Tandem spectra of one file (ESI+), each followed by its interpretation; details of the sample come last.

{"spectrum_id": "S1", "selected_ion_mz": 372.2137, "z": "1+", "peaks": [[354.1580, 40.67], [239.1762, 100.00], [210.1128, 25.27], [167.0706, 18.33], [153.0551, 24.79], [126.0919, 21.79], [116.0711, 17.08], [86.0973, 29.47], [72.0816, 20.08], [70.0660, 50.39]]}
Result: By mass alone: 153.0551 C8H9O3+, 126.0919 C7H12NO+, 116.0711 C5H10NO2+, 86.0973 C5H12N+, 72.0816 C4H10N+, 70.0660 C4H8N+. Commonly read as 86.0973 (leucine or isoleucine immonium), 70.0660 (proline immonium), though other structures fit. It comes off at 5.7 min.

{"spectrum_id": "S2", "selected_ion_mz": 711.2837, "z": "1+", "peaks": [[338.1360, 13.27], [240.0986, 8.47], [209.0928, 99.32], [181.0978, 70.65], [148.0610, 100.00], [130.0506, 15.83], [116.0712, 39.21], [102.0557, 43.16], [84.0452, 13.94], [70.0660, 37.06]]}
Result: By mass alone: 130.0506 C5H8NO3+, 116.0712 C5H10NO2+, 102.0557 C4H8NO2+, 84.0452 C4H6NO+, 70.0660 C4H8N+. Commonly read as 70.0660 (proline immonium), though other structures fit. It comes off at 5.7 min.

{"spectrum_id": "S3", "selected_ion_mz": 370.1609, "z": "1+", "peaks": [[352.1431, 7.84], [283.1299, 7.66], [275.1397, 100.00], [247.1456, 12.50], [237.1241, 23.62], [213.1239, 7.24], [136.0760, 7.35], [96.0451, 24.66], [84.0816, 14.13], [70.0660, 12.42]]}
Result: Tentative composition C16H24N3O7+. Another ion of the same compound would help confirm this. Estimated probability 0.57. It comes off at 5.7 min.
Annotated peaks: 283.1299 C13H19N2O5+ (loss of C3H5NO2); 275.1397 C15H19N2O3+ (loss of CH5NO4); 247.1456 C14H19N2O2+; 237.1241 C12H17N2O3+; 213.1239 C10H17N2O3+; 136.0760 C8H10NO+; 96.0451 C5H6NO+; 84.0816 C5H10N+; 70.0660 C4H8N+

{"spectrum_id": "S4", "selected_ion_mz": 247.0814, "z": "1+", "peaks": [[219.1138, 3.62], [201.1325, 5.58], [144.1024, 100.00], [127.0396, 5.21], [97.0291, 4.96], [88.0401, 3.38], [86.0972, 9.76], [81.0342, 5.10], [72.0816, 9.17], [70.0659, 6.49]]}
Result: Tentative composition C10H15O7+. The call may need more than this one scan. Much of the strong signal is not assigned to this ion. It comes off at 5.8 min.

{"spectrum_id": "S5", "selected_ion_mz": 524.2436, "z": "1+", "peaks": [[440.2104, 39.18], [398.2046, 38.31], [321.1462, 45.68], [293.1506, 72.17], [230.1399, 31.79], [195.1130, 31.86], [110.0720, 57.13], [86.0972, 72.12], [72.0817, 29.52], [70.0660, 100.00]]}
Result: By mass alone: 110.0720 C5H8N3+, 86.0972 C5H12N+, 72.0817 C4H10N+, 70.0660 C4H8N+. Commonly read as 110.0720 (histidine immonium), 86.0972 (leucine or isoleucine immonium), 70.0660 (proline immonium), though other structures fit. It comes off at 5.8 min.

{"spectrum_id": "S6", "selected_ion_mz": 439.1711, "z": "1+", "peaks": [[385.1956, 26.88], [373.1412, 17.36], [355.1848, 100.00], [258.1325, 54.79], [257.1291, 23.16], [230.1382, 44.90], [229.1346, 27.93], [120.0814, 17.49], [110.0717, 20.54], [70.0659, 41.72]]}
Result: By mass alone: 120.0814 C8H10N+, 110.0717 C5H8N3+, 70.0659 C4H8N+. Commonly read as 120.0814 (phenylalanine immonium), 110.0717 (histidine immonium), 70.0659 (proline immonium), though other structures fit. It comes off at 5.8 min.

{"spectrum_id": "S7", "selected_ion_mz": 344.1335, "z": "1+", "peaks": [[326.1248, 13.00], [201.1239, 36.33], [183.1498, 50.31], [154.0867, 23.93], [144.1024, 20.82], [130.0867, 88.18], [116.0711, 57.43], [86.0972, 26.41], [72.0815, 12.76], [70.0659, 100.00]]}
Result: Mass differences fit H2O to 326.1248. By mass alone: 154.0867 C8H12NO2+, 144.1024 C7H14NO2+, 130.0867 C6H12NO2+, 116.0711 C5H10NO2+, 86.0972 C5H12N+, 72.0815 C4H10N+, 70.0659 C4H8N+. Commonly read as 86.0972 (leucine or isoleucine immonium), 70.0659 (proline immonium), though other structures fit. It comes off at 5.8 min.

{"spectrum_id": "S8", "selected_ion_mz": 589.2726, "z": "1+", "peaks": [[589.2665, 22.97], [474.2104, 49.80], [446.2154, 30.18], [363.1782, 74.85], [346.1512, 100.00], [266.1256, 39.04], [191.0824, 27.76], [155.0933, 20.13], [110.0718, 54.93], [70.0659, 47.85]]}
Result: Likely formula C26H36N8O8 ([M+H]+, ion C26H37N8O8+). Estimated probability 0.80. It comes off at 5.8 min.
Candidates for C26H36N8O8 [M+H]+, with the chance of each: 0.14 NC(=O)CCC(NC(=O)C(Cc1cnc[nH]1)NC(=O)C1CCCN1C(=O)C1CCC(=O)N1)C(=O)N1CCCC1C(=O)O (in silico); 0.86 something else
Annotated peaks: 474.2104 C21H28N7O6+; 446.2154 C20H28N7O5+; 191.0824 C10H11N2O2+; 155.0933 C6H11N4O+; 110.0718 C5H8N3+; 70.0659 C4H8N+

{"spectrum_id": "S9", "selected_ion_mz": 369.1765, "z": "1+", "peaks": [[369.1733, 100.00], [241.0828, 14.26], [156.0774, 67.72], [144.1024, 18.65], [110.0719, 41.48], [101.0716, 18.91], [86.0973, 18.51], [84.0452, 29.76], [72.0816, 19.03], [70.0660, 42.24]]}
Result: Formula candidates: C16H25N4O6+ (92% of fragment height). Top candidate: [M+H]+ of C16H24N4O6. Assuming C16H25N4O6+: assigned ions: 241.0828 C10H13N2O5+, 156.0774 C6H10N3O2+, 144.1024 C7H14NO2+, 110.0719 C5H8N3+, 101.0716 C4H9N2O+, 86.0973 C5H12N+, 84.0452 C4H6NO+, 72.0816 C4H10N+, 70.0660 C4H8N+. It comes off at 5.9 min.

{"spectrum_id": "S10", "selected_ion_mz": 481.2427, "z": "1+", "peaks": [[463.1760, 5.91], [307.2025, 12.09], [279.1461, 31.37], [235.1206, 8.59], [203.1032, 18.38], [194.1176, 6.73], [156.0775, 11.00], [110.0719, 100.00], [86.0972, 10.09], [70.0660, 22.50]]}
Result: By mass alone: 156.0775 C6H10N3O2+, 110.0719 C5H8N3+, 86.0972 C5H12N+, 70.0660 C4H8N+. Commonly read as 110.0719 (histidine immonium), 70.0660 (proline immonium), though other structures fit. It comes off at 5.9 min.

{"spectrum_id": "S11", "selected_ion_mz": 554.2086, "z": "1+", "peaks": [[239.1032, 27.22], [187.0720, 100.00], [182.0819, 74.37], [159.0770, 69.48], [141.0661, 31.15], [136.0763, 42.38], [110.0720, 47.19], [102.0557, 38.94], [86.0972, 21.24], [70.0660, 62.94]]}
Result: Tentative composition C23H32N5O11+. Estimated probability 0.63. It comes off at 5.9 min.
Candidates for C23H31N5O11 [M+H]+, with the chance of each: 0.05 NCC(=O)NC(CCC(=O)O)C(=O)NCC(=O)NC(CCC(=O)O)C(=O)NC(Cc1ccc(O)cc1)C(=O)O (in silico); 0.05 NC(CCC(=O)O)C(=O)NC(CCC(=O)O)C(=O)NCC(=O)NCC(=O)NC(Cc1ccc(O)cc1)C(=O)O (in silico); 0.90 something else
Annotated peaks: 239.1032 C11H15N2O4+; 187.0720 C7H11N2O4+; 182.0819 C9H12NO3+; 159.0770 C6H11N2O3+; 141.0661 C6H9N2O2+; 136.0763 C8H10NO+; 110.0720 C5H8N3+; 102.0557 C4H8NO2+; 86.0972 C5H12N+; 70.0660 C4H8N+

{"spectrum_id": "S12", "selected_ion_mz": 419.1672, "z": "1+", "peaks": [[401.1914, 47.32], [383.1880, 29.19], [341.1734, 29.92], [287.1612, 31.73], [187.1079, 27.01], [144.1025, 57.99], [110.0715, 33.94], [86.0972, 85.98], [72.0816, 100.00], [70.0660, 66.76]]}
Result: By mass alone: 144.1025 C7H14NO2+, 110.0715 C5H8N3+, 86.0972 C5H12N+, 72.0816 C4H10N+, 70.0660 C4H8N+. Commonly read as 110.0715 (histidine immonium), 86.0972 (leucine or isoleucine immonium), 70.0660 (proline immonium), though other structures fit. Formula candidates: C18H23N6O6+ (89% of fragment height). It comes off at 5.9 min.

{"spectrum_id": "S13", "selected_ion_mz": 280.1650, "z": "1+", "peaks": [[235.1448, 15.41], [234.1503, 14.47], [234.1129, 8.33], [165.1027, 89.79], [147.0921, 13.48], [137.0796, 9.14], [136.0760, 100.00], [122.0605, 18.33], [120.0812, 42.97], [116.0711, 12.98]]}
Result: Likely formula C14H21N3O3 ([M+H]+, ion C14H22N3O3+). Estimated probability 0.76. It comes off at 6.0 min.
Annotated peaks: 235.1448 C13H19N2O2+ (loss of CH3NO); 234.1129 C13H16NO3+ (loss of CH6N2); 165.1027 C9H13N2O+; 147.0921 C9H11N2+; 136.0760 C8H10NO+; 122.0605 C7H8NO+; 120.0812 C8H10N+; 116.0711 C5H10NO2+

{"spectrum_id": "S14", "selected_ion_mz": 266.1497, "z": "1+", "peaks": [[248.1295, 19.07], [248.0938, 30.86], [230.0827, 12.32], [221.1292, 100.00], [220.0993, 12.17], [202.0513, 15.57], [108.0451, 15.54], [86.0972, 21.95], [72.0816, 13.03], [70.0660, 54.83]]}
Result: Mass differences fit CH3NO to 221.1292. By mass alone: 108.0451 C6H6NO+, 86.0972 C5H12N+, 72.0816 C4H10N+, 70.0660 C4H8N+. Commonly read as 86.0972 (leucine or isoleucine immonium), 70.0660 (proline immonium), though other structures fit. It comes off at 6.0 min.

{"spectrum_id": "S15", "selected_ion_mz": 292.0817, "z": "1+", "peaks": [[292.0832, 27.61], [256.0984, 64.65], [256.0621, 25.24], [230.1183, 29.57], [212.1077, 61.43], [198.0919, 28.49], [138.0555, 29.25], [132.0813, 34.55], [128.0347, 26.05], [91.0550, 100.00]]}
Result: Tentative composition C14H14NO6+. Estimated probability 0.76. It comes off at 6.0 min.
Annotated peaks: 292.0832 C14H14NO6+ precursor; 256.0621 C14H10NO4+ (loss of 2 H2O); 138.0555 C7H8NO2+; 132.0813 C9H10N+; 128.0347 C5H6NO3+; 91.0550 C7H7+

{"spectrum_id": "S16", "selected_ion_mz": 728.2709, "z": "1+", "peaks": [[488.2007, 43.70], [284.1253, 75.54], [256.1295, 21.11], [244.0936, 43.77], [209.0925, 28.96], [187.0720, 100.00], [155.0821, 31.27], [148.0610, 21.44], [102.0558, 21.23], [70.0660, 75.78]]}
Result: By mass alone: 155.0821 C7H11N2O2+, 102.0558 C4H8NO2+, 70.0660 C4H8N+. Commonly read as 70.0660 (proline immonium), though other structures fit. Formula candidates: C28H46N3O19+ (97% of fragment height). It comes off at 6.0 min.

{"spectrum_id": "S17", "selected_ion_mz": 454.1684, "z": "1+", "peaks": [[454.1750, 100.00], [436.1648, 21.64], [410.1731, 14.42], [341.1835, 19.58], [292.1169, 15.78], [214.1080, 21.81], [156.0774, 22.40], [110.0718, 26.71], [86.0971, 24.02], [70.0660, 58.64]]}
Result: Mass differences fit C6H10O5 to 292.1169. By mass alone: 156.0774 C6H10N3O2+, 110.0718 C5H8N3+, 86.0971 C5H12N+, 70.0660 C4H8N+. Commonly read as 110.0718 (histidine immonium), 86.0971 (leucine or isoleucine immonium), 70.0660 (proline immonium), though other structures fit. It comes off at 6.0 min.

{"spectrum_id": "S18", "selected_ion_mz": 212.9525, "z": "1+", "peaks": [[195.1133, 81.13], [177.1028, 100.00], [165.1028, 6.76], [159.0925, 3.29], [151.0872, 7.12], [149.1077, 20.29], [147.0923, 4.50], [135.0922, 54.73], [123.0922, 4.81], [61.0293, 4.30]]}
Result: No annotation. It comes off at 6.0 min.

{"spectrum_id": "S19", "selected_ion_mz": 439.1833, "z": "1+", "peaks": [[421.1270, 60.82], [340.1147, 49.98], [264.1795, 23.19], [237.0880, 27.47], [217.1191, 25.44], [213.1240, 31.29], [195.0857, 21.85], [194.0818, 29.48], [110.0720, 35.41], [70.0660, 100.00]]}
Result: By mass alone: 110.0720 C5H8N3+, 70.0660 C4H8N+. Commonly read as 110.0720 (histidine immonium), 70.0660 (proline immonium), though other structures fit. It comes off at 6.0 min.

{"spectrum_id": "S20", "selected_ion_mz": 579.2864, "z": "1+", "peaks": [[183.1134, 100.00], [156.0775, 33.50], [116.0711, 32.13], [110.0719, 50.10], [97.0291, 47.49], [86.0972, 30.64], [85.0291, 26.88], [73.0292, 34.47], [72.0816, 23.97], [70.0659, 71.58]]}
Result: By mass alone: 156.0775 C6H10N3O2+, 116.0711 C5H10NO2+, 110.0719 C5H8N3+, 97.0291 C5H5O2+, 86.0972 C5H12N+, 85.0291 C4H5O2+, 73.0292 C3H5O2+, 72.0816 C4H10N+, 70.0659 C4H8N+. Commonly read as 110.0719 (histidine immonium), 86.0972 (leucine or isoleucine immonium), 70.0659 (proline immonium), though other structures fit. It comes off at 6.1 min.

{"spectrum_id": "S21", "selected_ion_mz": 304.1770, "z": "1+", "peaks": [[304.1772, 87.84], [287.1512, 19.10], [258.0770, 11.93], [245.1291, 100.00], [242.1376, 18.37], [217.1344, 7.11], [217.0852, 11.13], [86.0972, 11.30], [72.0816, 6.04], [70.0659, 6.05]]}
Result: Tentative composition C15H22N5O2+. Estimated probability 0.52. It comes off at 6.1 min.
Annotated peaks: 304.1772 C15H22N5O2+ precursor; 287.1512 C15H19N4O2+ (loss of NH3); 245.1291 C14H17N2O2+ (loss of CH5N3); 217.1344 C13H17N2O+ (loss of C2H5N3O); 217.0852 C11H11N3O2+•; 86.0972 C5H12N+; 72.0816 C4H10N+; 70.0659 C4H8N+

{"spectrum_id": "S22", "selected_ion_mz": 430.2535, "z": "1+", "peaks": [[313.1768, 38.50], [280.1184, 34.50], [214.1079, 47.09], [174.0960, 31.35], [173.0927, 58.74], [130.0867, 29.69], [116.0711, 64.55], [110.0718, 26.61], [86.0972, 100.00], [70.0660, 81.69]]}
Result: By mass alone: 173.0927 C7H13N2O3+, 130.0867 C6H12NO2+, 116.0711 C5H10NO2+, 110.0718 C5H8N3+, 86.0972 C5H12N+, 70.0660 C4H8N+. Commonly read as 110.0718 (histidine immonium), 86.0972 (leucine or isoleucine immonium), 70.0660 (proline immonium), though other structures fit. It comes off at 6.1 min.

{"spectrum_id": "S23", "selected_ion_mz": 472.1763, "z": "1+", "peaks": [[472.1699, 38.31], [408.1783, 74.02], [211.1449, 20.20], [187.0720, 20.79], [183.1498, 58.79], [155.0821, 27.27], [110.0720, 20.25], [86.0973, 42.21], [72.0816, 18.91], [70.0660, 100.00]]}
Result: By mass alone: 155.0821 C7H11N2O2+, 110.0720 C5H8N3+, 86.0973 C5H12N+, 72.0816 C4H10N+, 70.0660 C4H8N+. Commonly read as 110.0720 (histidine immonium), 86.0973 (leucine or isoleucine immonium), 70.0660 (proline immonium), though other structures fit. Formula candidates: C21H26N7O4S+ (100% of fragment height). It comes off at 6.1 min.

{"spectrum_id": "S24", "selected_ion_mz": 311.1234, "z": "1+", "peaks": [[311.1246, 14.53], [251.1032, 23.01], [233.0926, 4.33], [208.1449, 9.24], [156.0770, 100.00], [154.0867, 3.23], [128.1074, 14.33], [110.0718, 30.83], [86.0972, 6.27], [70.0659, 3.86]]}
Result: Tentative composition C14H19N2O6+. Another ion of the same compound would help confirm this. It comes off at 6.1 min.

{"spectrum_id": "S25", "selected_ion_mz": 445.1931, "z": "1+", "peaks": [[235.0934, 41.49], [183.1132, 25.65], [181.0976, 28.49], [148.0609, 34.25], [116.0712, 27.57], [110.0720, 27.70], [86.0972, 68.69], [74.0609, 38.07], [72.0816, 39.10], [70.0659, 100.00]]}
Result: By mass alone: 116.0712 C5H10NO2+, 110.0720 C5H8N3+, 86.0972 C5H12N+, 74.0609 C3H8NO+, 72.0816 C4H10N+, 70.0659 C4H8N+. Commonly read as 110.0720 (histidine immonium), 86.0972 (leucine or isoleucine immonium), 70.0659 (proline immonium), though other structures fit. Formula candidates: C18H29N4O9+ (95% of fragment height). It comes off at 6.1 min.

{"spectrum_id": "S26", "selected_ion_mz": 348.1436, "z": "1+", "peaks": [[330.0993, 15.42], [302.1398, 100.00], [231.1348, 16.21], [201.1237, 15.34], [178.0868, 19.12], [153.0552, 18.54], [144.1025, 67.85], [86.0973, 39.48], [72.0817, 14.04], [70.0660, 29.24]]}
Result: Mass differences fit CH2O2 to 302.1398. By mass alone: 153.0552 C8H9O3+, 144.1025 C7H14NO2+, 86.0973 C5H12N+, 72.0817 C4H10N+, 70.0660 C4H8N+. Commonly read as 86.0973 (leucine or isoleucine immonium), 70.0660 (proline immonium), though other structures fit. It comes off at 6.2 min.

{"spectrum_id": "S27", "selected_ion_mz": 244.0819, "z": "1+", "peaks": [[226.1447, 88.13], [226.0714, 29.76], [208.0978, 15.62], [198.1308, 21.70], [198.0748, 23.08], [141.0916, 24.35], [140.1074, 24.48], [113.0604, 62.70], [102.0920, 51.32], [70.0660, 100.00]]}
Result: Tentative composition C10H14NO6+. It comes off at 6.2 min.

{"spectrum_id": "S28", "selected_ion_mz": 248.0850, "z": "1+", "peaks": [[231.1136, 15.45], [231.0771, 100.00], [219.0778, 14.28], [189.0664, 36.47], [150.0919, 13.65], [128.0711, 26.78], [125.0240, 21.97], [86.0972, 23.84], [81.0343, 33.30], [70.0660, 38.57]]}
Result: By mass alone: 81.0343 C5H5O+, 70.0660 C4H8N+. Commonly read as 70.0660 (proline immonium), though other structures fit. It comes off at 6.2 min.

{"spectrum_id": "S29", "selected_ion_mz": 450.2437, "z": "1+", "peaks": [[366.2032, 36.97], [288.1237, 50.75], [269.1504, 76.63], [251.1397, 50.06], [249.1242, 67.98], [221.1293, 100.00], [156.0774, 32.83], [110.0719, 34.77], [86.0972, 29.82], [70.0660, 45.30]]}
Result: By mass alone: 156.0774 C6H10N3O2+, 110.0719 C5H8N3+, 86.0972 C5H12N+, 70.0660 C4H8N+. Commonly read as 110.0719 (histidine immonium), 86.0972 (leucine or isoleucine immonium), 70.0660 (proline immonium), though other structures fit. It comes off at 6.2 min.

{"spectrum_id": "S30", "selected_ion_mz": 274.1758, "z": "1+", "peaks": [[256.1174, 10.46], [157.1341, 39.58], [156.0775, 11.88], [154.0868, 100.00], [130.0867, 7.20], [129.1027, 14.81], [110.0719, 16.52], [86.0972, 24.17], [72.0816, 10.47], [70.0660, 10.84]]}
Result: Likely formula C12H23N3O4 ([M+H]+, ion C12H24N3O4+). Estimated probability 0.82. It comes off at 6.2 min.
Annotated peaks: 157.1341 C8H17N2O+; 156.0775 C6H10N3O2+; 154.0868 C8H12NO2+; 130.0867 C6H12NO2+; 129.1027 C6H13N2O+; 110.0719 C5H8N3+; 86.0972 C5H12N+; 72.0816 C4H10N+; 70.0660 C4H8N+

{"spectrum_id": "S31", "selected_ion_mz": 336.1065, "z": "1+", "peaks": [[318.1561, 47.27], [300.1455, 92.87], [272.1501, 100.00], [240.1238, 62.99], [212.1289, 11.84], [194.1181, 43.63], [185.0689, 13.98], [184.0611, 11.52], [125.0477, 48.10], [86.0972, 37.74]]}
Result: By mass alone: 86.0972 C5H12N+. Commonly read as 86.0972 (leucine or isoleucine immonium), though other structures fit. It comes off at 6.3 min.

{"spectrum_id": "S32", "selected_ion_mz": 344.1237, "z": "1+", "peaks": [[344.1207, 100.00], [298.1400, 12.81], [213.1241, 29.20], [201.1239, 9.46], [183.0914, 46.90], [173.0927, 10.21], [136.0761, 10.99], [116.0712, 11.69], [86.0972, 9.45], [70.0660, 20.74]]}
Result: By mass alone: 173.0927 C7H13N2O3+, 136.0761 C8H10NO+, 116.0712 C5H10NO2+, 86.0972 C5H12N+, 70.0660 C4H8N+. Commonly read as 136.0761 (tyrosine immonium), 86.0972 (leucine or isoleucine immonium), 70.0660 (proline immonium), though other structures fit. It comes off at 6.3 min.

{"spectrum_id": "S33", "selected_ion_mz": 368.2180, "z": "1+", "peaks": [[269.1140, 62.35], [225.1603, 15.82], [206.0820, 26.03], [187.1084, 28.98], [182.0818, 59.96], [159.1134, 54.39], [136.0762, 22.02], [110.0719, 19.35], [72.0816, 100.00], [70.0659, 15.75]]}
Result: Formula candidates: C18H30N3O5+ (94% of fragment height). Top candidate: [M+H]+ of C18H29N3O5. Assuming C18H30N3O5+: peaks explained: 269.1140 C12H17N2O5+, 225.1603 C12H21N2O2+, 206.0820 C11H12NO3+, 187.1084 C8H15N2O3+, 182.0818 C9H12NO3+, 159.1134 C7H15N2O2+, 136.0762 C8H10NO+, 110.0719 C5H8N3+, 72.0816 C4H10N+, 70.0659 C4H8N+. It comes off at 6.3 min.

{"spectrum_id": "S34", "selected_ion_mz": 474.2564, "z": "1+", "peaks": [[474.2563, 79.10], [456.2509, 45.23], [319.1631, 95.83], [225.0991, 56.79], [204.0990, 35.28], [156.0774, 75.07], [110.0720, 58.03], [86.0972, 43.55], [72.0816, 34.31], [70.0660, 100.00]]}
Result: By mass alone: 156.0774 C6H10N3O2+, 110.0720 C5H8N3+, 86.0972 C5H12N+, 72.0816 C4H10N+, 70.0660 C4H8N+. Commonly read as 110.0720 (histidine immonium), 86.0972 (leucine or isoleucine immonium), 70.0660 (proline immonium), though other structures fit. It comes off at 6.3 min.

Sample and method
Source given for the study: cereal vinegar sediment (food)
Instrument: Q Exactive HF-X
Material: cereal vinegar sediment
Method: positive mode, HSS T3, Q Exactive HF-X
Extract: 80% methanol
Data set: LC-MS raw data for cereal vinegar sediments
Keywords: cereal vinegar sediment, LC-MS
MassIVE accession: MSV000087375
